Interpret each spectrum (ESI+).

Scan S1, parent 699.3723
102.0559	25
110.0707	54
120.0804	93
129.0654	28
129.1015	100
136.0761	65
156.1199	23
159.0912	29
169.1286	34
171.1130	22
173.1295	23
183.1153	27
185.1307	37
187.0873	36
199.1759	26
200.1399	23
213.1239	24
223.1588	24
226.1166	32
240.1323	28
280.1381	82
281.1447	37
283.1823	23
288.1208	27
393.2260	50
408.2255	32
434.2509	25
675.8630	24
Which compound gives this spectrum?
Small ions: 136.0761 C8H10NO+. Possible markers: 136.0761 (tyrosine immonium). RT = 6.1 min

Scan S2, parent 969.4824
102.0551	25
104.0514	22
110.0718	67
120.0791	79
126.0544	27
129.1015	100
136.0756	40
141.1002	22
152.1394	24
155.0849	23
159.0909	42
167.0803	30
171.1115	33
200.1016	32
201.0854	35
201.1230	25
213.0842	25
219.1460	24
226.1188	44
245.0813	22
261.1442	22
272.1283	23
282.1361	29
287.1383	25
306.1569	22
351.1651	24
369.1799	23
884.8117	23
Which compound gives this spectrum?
Small ions: 155.0849 C12H11+, 102.0551 C4H8NO2+. RT = 6.1 min

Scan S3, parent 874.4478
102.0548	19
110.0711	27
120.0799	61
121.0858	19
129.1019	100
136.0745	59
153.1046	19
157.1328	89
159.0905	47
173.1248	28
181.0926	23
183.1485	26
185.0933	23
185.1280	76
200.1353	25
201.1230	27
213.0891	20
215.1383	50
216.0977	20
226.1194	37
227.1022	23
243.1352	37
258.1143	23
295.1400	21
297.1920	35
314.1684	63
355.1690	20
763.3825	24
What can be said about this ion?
Small ions: 102.0548 C4H8NO2+. RT = 6.3 min

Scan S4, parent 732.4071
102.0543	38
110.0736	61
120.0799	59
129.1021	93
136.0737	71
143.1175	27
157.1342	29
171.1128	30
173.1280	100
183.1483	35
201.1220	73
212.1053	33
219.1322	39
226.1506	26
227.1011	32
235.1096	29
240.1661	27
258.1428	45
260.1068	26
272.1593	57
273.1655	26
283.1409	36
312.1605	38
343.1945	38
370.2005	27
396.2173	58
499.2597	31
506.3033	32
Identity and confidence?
Small ions: 157.1342 C8H17N2O+, 102.0543 C4H8NO2+. RT = 5.9 min

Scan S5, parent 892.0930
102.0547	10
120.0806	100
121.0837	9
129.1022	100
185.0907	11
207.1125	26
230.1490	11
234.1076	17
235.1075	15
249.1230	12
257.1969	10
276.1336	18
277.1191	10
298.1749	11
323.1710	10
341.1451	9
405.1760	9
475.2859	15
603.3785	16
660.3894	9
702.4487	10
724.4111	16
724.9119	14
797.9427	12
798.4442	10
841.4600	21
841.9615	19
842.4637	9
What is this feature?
Small ions: 102.0547 C4H8NO2+. RT = 6.4 min

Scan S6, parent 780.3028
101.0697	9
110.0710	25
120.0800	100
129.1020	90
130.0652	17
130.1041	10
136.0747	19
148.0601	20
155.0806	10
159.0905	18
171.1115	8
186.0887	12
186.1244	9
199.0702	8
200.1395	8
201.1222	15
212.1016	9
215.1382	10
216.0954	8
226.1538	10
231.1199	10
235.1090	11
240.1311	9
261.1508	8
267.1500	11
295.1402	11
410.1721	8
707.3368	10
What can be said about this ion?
Small ions: 130.0652 C9H8N+, 101.0697 C4H9N2O+. Possible markers: 130.0652 (indole methylene). RT = 6.1 min

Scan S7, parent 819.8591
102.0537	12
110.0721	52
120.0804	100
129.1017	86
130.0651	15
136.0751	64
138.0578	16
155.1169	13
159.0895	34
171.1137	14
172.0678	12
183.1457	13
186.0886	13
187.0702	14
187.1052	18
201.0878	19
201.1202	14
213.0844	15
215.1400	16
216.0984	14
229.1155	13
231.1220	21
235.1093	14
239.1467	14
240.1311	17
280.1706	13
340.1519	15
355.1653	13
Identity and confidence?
Small ions: 130.0651 C9H8N+, 102.0537 C4H8NO2+. Possible markers: 130.0651 (indole methylene). RT = 6.1 min

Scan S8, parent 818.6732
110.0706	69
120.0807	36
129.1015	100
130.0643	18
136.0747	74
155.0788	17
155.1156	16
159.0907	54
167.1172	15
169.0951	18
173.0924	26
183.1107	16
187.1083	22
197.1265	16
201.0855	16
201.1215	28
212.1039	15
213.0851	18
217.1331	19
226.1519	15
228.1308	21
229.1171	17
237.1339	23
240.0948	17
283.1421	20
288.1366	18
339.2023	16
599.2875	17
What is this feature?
Small ions: 130.0643 C9H8N+. Possible markers: 130.0643 (indole methylene). RT = 6.3 min

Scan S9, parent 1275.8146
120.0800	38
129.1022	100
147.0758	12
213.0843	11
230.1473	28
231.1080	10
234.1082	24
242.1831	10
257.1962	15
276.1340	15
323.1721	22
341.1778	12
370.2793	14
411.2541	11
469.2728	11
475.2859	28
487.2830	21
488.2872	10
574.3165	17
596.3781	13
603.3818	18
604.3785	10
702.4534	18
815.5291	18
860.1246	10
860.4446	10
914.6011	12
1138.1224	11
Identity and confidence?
Unassigned. RT = 6.4 min

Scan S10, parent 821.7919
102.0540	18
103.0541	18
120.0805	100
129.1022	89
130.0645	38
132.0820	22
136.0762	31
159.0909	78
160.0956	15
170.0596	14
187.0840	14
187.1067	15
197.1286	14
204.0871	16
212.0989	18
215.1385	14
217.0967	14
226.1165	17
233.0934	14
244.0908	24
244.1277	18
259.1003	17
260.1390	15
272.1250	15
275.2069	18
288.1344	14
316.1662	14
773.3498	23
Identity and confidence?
Small ions: 136.0762 C8H10NO+, 130.0645 C9H8N+, 103.0541 C8H7+, 102.0540 C4H8NO2+. Possible markers: 136.0762 (tyrosine immonium), 130.0645 (indole methylene). RT = 6.0 min

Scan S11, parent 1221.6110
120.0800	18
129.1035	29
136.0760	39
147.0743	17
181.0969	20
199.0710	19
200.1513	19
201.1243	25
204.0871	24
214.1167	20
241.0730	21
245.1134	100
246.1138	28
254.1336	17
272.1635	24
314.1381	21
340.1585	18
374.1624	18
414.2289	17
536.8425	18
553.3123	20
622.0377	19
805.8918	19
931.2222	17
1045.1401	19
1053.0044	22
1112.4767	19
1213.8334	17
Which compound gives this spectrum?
Small ions: 136.0760 C8H10NO+. Possible markers: 136.0760 (tyrosine immonium). RT = 5.7 min

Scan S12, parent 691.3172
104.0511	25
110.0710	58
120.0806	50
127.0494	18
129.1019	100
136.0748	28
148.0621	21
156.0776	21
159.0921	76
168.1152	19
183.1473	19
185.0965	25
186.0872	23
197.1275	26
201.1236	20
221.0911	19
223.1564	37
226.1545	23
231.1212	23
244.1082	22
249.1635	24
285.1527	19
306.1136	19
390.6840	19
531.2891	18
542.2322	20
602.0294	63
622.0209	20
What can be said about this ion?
Unknown. RT = 6.1 min

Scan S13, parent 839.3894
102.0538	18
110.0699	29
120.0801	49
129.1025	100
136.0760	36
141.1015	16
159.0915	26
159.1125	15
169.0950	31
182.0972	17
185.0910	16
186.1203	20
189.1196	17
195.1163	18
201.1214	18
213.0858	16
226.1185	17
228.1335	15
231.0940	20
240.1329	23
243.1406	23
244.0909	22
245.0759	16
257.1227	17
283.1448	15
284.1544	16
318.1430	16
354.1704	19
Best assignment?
Small ions: 136.0760 C8H10NO+, 102.0538 C4H8NO2+. Possible markers: 136.0760 (tyrosine immonium). RT = 5.8 min

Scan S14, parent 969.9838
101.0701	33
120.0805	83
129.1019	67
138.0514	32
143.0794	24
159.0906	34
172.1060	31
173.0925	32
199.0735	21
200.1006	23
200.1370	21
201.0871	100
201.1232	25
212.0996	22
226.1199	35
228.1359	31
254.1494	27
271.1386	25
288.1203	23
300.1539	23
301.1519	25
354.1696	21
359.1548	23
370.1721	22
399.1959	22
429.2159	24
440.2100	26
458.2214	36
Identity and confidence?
Small ions: 101.0701 C4H9N2O+. RT = 6.1 min

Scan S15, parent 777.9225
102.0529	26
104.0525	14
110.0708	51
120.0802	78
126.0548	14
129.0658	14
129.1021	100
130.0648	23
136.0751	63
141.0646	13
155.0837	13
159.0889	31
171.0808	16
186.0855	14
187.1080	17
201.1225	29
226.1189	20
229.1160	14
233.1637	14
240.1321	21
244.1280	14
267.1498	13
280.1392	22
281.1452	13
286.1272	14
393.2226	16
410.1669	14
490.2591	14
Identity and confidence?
Small ions: 130.0648 C9H8N+. Possible markers: 130.0648 (indole methylene). RT = 6.1 min

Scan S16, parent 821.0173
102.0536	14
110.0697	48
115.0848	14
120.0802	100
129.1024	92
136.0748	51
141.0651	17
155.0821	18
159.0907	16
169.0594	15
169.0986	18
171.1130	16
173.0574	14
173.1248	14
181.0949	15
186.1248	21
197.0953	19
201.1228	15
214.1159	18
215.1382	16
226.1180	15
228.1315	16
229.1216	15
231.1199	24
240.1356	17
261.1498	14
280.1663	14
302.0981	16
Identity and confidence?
Small ions: 115.0848 C5H11N2O+, 102.0536 C4H8NO2+. RT = 5.9 min

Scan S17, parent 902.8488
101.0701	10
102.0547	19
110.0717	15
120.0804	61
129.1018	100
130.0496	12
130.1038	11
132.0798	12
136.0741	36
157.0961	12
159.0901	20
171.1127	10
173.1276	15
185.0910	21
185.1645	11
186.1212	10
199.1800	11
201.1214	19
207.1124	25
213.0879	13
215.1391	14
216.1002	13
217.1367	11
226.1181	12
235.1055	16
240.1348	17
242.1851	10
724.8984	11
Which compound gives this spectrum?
Small ions: 130.0496 C5H8NO3+, 102.0547 C4H8NO2+, 101.0701 C4H9N2O+. RT = 6.4 min

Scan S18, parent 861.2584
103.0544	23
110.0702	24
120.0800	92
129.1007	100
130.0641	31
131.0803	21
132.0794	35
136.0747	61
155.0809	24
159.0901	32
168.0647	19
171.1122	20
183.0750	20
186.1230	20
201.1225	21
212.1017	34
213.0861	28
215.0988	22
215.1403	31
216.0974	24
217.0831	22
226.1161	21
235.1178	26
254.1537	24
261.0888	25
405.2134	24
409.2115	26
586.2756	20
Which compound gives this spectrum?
Small ions: 131.0803 C5H11N2O2+, 103.0544 C8H7+. RT = 6.1 min

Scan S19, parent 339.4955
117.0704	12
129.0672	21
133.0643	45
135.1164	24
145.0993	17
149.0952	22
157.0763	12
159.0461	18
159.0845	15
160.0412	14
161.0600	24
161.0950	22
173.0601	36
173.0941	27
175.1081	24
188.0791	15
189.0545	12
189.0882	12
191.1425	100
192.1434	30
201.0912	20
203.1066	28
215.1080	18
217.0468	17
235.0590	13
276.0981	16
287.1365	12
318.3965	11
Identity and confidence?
Small ions: 135.1164 C10H15+, 117.0704 C9H9+. RT = 6.0 min

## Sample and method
Sample origin: Homo sapiens
Acquired on: maXis
Sample: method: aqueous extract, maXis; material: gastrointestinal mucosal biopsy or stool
Title: Human dataset
Tags: Human, Gastrointestinal tract
MassIVE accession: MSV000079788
